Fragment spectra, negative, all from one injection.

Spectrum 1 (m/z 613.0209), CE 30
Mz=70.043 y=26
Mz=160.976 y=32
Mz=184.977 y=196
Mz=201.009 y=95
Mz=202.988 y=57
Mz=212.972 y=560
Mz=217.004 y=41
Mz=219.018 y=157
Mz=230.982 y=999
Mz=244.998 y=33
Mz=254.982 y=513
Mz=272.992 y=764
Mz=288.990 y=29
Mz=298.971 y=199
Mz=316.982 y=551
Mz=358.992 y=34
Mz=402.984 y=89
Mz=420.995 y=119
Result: Reads as inorganic or metal-containing ion. Retention 121 s.

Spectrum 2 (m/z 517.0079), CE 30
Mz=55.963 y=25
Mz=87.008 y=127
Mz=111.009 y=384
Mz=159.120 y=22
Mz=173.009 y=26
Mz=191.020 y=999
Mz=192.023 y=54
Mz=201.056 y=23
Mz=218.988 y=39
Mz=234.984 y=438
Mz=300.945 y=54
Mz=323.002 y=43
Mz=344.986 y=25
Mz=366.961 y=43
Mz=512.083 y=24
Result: Small ions: 111.009 C5H3O3-, 87.008 C3H3O3-. Retention 121 s.

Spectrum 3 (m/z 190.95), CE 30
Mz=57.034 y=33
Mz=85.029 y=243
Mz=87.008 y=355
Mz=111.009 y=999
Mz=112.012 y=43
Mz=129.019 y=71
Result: No annotation. Retention 121 s.

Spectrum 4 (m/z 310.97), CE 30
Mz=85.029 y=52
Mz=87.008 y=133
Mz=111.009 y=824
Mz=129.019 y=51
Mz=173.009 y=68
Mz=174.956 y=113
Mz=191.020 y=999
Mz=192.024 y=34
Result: Small ions: 173.009 C6H5O6-, 129.019 C5H5O4-, 111.009 C5H3O3-, 87.008 C3H3O3-, 85.029 C4H5O2-. Retention 121 s.

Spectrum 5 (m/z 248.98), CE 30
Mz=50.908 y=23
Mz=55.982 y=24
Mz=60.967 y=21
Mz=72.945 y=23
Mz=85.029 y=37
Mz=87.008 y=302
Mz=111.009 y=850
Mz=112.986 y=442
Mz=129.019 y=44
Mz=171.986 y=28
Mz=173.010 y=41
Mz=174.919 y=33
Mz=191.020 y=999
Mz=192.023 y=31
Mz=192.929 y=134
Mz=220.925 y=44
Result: Small ions: 111.009 C5H3O3-, 87.008 C3H3O3-. Retention 121 s.

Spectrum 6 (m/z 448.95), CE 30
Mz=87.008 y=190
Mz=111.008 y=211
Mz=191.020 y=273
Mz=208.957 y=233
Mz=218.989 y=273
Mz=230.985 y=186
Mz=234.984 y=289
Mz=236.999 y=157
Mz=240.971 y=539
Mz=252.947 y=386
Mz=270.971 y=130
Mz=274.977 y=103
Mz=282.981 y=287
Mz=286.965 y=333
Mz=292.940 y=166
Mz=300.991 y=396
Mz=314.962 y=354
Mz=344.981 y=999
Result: Small ions: 111.008 C5H3O3-, 87.008 C3H3O3-. Retention 122 s.

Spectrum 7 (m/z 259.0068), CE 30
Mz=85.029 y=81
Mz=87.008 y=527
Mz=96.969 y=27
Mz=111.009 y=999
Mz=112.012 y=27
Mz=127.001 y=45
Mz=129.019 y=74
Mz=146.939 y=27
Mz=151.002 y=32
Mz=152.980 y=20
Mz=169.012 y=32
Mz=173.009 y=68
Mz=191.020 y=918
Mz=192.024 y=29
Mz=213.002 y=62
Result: Small ions: 173.009 C6H5O6-, 129.019 C5H5O4-, 87.008 C3H3O3-. Retention 122 s.

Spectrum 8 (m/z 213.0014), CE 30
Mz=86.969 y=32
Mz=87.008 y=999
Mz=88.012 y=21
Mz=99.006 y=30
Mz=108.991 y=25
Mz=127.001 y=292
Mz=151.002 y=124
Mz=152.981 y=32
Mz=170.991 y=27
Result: Small ions: 87.008 C3H3O3-. Retention 122 s.

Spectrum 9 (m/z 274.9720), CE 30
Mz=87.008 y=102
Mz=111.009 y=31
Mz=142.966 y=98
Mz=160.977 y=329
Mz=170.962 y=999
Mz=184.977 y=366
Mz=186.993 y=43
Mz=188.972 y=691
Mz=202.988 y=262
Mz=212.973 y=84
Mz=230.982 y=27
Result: Reads as inorganic or metal-containing ion. Retention 123 s.

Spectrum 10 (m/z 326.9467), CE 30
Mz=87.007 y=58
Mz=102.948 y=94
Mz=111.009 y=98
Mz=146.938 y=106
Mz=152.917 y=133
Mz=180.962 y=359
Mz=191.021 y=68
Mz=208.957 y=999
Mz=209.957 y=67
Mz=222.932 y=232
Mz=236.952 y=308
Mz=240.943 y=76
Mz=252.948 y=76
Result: Reads as inorganic or metal-containing ion. Retention 123 s.

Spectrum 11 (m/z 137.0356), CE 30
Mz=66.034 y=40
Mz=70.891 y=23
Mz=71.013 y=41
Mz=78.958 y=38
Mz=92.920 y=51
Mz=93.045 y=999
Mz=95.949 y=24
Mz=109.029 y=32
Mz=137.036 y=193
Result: Small ions: 93.045 C5H5N2-. Retention 128 s.

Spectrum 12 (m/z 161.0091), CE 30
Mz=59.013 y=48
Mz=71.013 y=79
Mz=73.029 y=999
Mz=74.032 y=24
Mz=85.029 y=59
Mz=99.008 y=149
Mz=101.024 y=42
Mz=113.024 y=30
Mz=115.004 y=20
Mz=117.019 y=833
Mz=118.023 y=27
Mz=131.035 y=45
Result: Small ions: 117.019 C4H5O4-, 99.008 C4H3O3-, 85.029 C4H5O2-, 71.013 C3H3O2-. Retention 129 s.

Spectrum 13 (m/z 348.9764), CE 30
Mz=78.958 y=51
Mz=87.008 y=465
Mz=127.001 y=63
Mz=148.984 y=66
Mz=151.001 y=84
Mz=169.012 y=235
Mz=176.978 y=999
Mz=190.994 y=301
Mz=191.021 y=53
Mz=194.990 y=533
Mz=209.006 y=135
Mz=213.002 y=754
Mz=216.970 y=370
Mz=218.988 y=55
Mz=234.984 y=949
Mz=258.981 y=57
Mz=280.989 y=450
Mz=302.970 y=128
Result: Small ions: 87.008 C3H3O3-. Retention 129 s.

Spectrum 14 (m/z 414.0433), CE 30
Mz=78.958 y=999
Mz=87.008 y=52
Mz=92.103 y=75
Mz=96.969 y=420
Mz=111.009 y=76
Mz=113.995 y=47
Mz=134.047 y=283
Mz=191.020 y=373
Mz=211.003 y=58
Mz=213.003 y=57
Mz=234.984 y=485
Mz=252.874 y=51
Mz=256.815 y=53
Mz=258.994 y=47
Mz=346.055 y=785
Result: Small ions: 134.047 C5H4N5-, 111.009 C5H3O3-, 87.008 C3H3O3-. Possible markers: 134.047 (deprotonated adenine). Retention 131 s.

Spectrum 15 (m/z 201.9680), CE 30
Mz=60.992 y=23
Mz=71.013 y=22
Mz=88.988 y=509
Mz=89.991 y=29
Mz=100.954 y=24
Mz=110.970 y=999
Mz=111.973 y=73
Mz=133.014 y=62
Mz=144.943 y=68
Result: Reads as inorganic or metal-containing ion. Retention 131 s.

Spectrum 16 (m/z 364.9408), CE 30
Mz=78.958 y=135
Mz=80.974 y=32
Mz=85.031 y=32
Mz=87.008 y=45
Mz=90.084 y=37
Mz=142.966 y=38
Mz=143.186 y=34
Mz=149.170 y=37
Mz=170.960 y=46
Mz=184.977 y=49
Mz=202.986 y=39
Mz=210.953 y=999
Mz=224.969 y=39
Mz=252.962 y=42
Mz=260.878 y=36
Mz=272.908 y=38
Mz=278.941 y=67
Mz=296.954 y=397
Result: Reads as inorganic or metal-containing ion. Retention 131 s.

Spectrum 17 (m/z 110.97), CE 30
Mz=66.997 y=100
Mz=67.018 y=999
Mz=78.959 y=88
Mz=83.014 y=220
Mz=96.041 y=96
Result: No annotation. The spectrum may be mixed. Retention 132 s.

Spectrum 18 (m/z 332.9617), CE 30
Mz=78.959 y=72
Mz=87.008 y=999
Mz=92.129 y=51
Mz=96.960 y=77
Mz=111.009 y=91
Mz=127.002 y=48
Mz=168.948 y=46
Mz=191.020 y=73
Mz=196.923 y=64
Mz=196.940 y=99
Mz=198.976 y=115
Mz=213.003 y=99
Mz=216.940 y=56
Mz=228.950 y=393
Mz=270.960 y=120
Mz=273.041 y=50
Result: Small ions: 111.009 C5H3O3-, 87.008 C3H3O3-. Retention 133 s.

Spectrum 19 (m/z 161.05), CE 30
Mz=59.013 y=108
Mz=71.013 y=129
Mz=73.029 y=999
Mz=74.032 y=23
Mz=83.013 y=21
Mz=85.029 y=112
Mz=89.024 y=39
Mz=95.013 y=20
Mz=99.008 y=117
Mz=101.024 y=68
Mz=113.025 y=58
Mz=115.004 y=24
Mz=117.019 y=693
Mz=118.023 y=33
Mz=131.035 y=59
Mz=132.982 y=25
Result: Small ions: 85.029 C4H5O2-. The spectrum may be mixed. Retention 134 s.

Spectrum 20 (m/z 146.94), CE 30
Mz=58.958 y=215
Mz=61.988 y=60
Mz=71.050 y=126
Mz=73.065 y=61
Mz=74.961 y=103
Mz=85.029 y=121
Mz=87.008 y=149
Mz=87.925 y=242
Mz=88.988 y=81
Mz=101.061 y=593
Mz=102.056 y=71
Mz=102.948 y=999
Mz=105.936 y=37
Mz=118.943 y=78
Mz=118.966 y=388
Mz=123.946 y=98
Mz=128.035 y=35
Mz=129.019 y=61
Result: Reads as inorganic or metal-containing ion. The spectrum may be mixed. Retention 135 s.

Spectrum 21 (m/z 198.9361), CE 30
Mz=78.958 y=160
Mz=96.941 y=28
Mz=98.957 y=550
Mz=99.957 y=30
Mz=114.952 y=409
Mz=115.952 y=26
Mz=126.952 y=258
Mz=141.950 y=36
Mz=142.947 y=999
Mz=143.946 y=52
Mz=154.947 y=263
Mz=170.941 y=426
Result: Reads as inorganic or metal-containing ion. Retention 136 s.

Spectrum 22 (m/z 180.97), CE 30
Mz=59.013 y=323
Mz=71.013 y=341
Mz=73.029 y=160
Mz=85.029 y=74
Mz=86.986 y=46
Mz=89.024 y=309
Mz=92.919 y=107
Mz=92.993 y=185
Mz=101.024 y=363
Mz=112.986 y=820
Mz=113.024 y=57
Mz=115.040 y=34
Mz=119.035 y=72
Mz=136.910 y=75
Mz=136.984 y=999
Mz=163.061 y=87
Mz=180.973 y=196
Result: Reads as inorganic or metal-containing ion. Retention 136 s.

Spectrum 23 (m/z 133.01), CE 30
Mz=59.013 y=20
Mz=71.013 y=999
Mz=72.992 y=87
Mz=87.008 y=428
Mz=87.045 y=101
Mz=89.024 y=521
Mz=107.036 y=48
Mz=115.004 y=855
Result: Unassigned. Retention 137 s.

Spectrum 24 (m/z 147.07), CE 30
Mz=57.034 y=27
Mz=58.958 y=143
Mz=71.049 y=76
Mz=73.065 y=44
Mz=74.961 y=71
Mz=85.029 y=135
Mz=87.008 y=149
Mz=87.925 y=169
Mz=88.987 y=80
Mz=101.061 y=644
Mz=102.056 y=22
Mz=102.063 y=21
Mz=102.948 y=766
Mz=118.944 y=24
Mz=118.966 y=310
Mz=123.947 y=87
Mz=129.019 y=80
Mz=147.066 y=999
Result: No annotation. Retention 137 s.

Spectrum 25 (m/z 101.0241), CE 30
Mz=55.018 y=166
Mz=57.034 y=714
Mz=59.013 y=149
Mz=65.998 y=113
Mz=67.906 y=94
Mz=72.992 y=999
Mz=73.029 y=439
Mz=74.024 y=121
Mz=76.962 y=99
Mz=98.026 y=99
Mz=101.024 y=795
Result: Small ions: 72.992 C2HO3-. Retention 139 s.

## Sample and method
Species: Zea mays
Mass spectrometer: Thermo Q Exactive Orbitrap
Method: negative mode
Material: Maize kernel
Treatment: control temperature (normal day / normal night)
Time: 16 days after pollination
Run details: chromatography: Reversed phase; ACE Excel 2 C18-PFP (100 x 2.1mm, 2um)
Project: 2014 Biotron Experiment Metabolites
